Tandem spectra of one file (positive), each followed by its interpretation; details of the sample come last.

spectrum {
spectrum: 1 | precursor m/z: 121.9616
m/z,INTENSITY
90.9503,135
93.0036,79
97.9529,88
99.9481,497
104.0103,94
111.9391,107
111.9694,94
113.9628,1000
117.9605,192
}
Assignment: Likely inorganic or metal-containing ion. Confidence 0.80. RT 312 s.

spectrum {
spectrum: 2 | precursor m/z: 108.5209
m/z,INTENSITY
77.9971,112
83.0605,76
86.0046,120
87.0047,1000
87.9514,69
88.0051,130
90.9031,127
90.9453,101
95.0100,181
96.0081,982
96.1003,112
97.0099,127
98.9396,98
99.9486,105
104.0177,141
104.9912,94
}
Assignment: Unassigned. RT 325 s.

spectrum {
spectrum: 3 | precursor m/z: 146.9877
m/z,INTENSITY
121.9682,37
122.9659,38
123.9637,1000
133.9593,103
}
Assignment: Likely inorganic or metal-containing ion. Confidence 0.80. RT 347 s.

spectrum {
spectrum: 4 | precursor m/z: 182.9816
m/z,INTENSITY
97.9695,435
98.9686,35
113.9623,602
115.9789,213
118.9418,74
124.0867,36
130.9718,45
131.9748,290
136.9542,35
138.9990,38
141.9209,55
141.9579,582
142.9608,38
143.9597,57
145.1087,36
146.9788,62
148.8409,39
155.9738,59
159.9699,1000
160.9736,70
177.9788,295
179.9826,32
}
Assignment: Likely inorganic or metal-containing ion. Confidence 0.80. RT 350 s.

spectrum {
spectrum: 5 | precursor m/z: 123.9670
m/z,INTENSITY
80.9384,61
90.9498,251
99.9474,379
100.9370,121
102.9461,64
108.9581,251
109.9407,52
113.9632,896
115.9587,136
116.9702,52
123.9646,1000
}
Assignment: Likely inorganic or metal-containing ion. Confidence 0.80. RT 367 s.

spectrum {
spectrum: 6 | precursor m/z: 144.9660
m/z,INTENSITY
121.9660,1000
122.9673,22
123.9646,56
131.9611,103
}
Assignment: Likely inorganic or metal-containing ion. Confidence 0.80. RT 375 s.

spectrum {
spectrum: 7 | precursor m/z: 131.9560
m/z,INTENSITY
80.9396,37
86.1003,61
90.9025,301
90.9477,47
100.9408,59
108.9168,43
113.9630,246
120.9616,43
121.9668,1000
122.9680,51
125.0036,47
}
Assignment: Likely inorganic or metal-containing ion. Confidence 0.80. RT 375 s.

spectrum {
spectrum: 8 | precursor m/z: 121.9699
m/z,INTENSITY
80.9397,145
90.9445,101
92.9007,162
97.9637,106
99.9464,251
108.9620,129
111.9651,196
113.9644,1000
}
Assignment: Likely inorganic or metal-containing ion. Confidence 0.80. RT 404 s.

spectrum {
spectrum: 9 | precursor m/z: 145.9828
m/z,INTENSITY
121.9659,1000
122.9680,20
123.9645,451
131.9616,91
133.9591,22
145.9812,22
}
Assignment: Likely inorganic or metal-containing ion. Confidence 0.80. RT 405 s.

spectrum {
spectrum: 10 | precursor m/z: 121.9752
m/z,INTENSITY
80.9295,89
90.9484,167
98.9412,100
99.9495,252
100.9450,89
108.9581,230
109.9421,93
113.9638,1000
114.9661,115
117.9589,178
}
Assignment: Likely inorganic or metal-containing ion. Confidence 0.80. RT 405 s.

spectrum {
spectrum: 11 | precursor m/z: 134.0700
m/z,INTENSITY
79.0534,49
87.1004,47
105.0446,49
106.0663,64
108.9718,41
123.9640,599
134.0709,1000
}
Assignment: No annotation. RT 482 s.

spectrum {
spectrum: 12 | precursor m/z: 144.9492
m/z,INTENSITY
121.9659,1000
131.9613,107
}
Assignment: Likely inorganic or metal-containing ion. Confidence 0.80. RT 620 s.

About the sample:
Source given for the study: Homo sapiens
Mass spectrometer: maXis
Study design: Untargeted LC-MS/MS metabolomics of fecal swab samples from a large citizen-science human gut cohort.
Dataset: AmericanGut3K dataset
